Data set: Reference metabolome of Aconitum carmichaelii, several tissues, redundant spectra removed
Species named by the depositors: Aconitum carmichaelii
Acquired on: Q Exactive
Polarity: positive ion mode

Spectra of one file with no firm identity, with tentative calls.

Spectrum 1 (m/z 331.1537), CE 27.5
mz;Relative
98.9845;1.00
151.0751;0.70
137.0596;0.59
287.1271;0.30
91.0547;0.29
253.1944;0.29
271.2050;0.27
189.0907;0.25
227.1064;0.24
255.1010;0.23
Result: Ion C19H23O5+, likely [M+H]+ of C19H22O5; structure open.
Peak assignments: m/z 287.1271 C17H19O4+ loss of C2H4O | m/z 255.1010 C16H15O3+ loss of C3H8O2 | m/z 227.1064 C15H15O2+ | m/z 189.0907 C12H13O2+ | m/z 151.0751 C9H11O2+ | m/z 137.0596 C8H9O2+ | m/z 91.0547 C7H7+

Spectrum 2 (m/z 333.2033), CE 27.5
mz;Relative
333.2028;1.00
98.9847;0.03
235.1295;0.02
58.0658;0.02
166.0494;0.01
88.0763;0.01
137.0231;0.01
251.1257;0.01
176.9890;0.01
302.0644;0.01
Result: Small ions: 88.0763 C4H10NO+, 58.0658 C3H8N+. No formula scored well. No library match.

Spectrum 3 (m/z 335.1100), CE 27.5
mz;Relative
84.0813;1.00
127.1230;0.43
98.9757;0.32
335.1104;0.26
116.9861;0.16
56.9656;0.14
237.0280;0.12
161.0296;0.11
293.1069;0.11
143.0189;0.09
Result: Small ions: 127.1230 C7H15N2+, 84.0813 C5H10N+. No formula scored well. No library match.

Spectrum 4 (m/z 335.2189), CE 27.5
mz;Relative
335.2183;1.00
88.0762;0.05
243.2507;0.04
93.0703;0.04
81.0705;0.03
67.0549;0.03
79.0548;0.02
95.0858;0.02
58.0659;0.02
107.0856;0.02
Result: Small ions: 107.0856 C8H11+, 95.0858 C7H11+, 93.0703 C7H9+, 88.0762 C4H10NO+, 81.0705 C6H9+, 79.0548 C6H7+, 67.0549 C5H7+, 58.0659 C3H8N+. No formula scored well. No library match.

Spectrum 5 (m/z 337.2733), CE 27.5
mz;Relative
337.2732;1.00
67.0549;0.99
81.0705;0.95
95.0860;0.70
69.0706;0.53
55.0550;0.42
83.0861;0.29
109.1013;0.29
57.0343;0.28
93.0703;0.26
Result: Probably MG 18:2, C21H38O4, as [M+H-H2O]+.
Peak assignments: m/z 337.2732 C21H37O3+ (precursor) | m/z 109.1013 C8H13+ | m/z 95.0860 C7H11+ | m/z 93.0703 C7H9+ | m/z 83.0861 C6H11+ | m/z 81.0705 C6H9+ | m/z 69.0706 C5H9+ | m/z 67.0549 C5H7+ | m/z 57.0343 C3H5O+ | m/z 55.0550 C4H7+

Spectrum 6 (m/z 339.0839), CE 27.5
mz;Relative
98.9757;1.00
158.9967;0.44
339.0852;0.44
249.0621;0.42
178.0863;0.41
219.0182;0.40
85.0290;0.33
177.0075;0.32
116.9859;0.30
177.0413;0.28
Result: Small ions: 85.0290 C4H5O2+. No formula scored well. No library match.

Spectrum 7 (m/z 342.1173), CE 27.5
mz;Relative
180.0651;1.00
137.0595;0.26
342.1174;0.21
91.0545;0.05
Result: Losses from the precursor: C6H10O5 to 180.0651. Ranked ion formulas (unconfirmed): C15H20NO8+, score 0.63. Under C15H20NO8+: assigned ions: 180.0651 C9H10NO3+, 137.0595 C8H9O2+, 91.0545 C7H7+. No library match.

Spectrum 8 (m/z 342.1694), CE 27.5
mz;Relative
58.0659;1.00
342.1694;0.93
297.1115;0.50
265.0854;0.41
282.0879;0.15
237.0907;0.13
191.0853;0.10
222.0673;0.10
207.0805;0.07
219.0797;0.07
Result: Composition C20H24NO4+; not identified further. Class: Aporphines.
Peak assignments: m/z 342.1694 C20H24NO4+ (precursor) | m/z 297.1115 C18H17O4+ loss of C2H7N | m/z 282.0879 C17H14O4+• | m/z 265.0854 C17H13O3+ loss of C3H11NO | m/z 237.0907 C16H13O2+ | m/z 207.0805 C15H11O+ | m/z 191.0853 C15H11+ | m/z 58.0659 C3H8N+
Chance of each structure for C20H23NO4 [M+H]+: Magnoflorine, COc1cc2c3c(c1[O-])-c1c(ccc(OC)c1O)CC3[N+](C)(C)CC2 0.30 | something else 0.70

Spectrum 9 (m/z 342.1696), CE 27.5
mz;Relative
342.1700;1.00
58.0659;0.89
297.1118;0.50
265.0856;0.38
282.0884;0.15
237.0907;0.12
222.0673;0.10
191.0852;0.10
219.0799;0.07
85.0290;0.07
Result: Composition C20H24NO4+; not identified further. Class: Aporphines.
Peak assignments: m/z 342.1700 C20H24NO4+ (precursor) | m/z 297.1118 C18H17O4+ loss of C2H7N | m/z 282.0884 C17H14O4+• | m/z 265.0856 C17H13O3+ loss of C3H11NO | m/z 237.0907 C16H13O2+ | m/z 222.0673 C15H10O2+• | m/z 191.0852 C15H11+ | m/z 85.0290 C4H5O2+ | m/z 58.0659 C3H8N+
Chance of each structure for C20H23NO4 [M+H]+: Magnoflorine, COc1cc2c3c(c1[O-])-c1c(ccc(OC)c1O)CC3[N+](C)(C)CC2 0.30 | something else 0.70

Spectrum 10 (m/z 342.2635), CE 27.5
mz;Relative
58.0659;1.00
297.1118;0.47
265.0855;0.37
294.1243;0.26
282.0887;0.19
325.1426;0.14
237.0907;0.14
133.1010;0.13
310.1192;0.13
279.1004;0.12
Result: Tentative composition C19H36NO4+.

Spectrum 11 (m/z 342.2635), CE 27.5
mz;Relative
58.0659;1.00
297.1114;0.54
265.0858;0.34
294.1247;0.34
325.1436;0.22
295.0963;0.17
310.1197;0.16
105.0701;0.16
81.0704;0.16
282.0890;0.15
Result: Tentative composition C19H36NO4+.

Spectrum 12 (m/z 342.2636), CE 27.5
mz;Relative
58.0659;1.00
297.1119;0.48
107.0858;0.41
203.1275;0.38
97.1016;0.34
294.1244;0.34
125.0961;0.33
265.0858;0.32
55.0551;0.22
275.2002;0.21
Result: Tentative composition C19H36NO4+.
Peak assignments: m/z 275.2002 C18H27O2+ loss of CH9NO2 | m/z 203.1275 C10H19O4+ | m/z 125.0961 C8H13O+ | m/z 107.0858 C8H11+ | m/z 97.1016 C7H13+ | m/z 55.0551 C4H7+

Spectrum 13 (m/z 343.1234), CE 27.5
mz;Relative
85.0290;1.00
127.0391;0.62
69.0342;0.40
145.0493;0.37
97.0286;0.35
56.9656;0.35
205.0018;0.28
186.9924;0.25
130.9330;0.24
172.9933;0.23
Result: Ion C12H23O11+, likely [M+H]+ of C12H22O11; structure open.
Peak assignments: m/z 172.9933 C2H5O9+ | m/z 145.0493 C6H9O4+ | m/z 127.0391 C6H7O3+ | m/z 97.0286 C5H5O2+ | m/z 85.0290 C4H5O2+ | m/z 69.0342 C4H5O+

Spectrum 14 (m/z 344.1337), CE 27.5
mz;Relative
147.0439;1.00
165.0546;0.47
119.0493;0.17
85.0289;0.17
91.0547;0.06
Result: [M+NH4]+ of C15H18O8; a weak lead is Coumaroyl Hexoside, O=C(C=Cc1ccc(O)cc1)OC1OC(CO)C(O)C(O)C1O or something close to it.
Peak assignments: m/z 165.0546 C9H9O3+ | m/z 147.0439 C9H7O2+ | m/z 119.0493 C8H7O+ | m/z 91.0547 C7H7+ | m/z 85.0289 C4H5O2+
Chance of each structure for C15H18O8 [M+NH4]+: Coumaroyl Hexoside, O=C(C=Cc1ccc(O)cc1)OC1OC(CO)C(O)C(O)C1O 0.55 | O=C(C=Cc1ccccc1O)OC1OC(CO)C(O)C(O)C1O 0.05 | O=C(C=Cc1ccc(O)cc1)OCC1OC(O)C(O)C(O)C1O 0.04 | O=C(O)C=Cc1ccc(OC2OC(CO)C(O)C(O)C2O)cc1 0.04 | something else 0.32

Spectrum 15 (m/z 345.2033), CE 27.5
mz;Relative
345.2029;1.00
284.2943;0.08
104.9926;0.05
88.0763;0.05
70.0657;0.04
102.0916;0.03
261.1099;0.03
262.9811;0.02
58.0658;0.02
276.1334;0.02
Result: Small ions: 102.0916 C5H12NO+, 88.0763 C4H10NO+, 70.0657 C4H8N+, 58.0658 C3H8N+. No formula scored well. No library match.
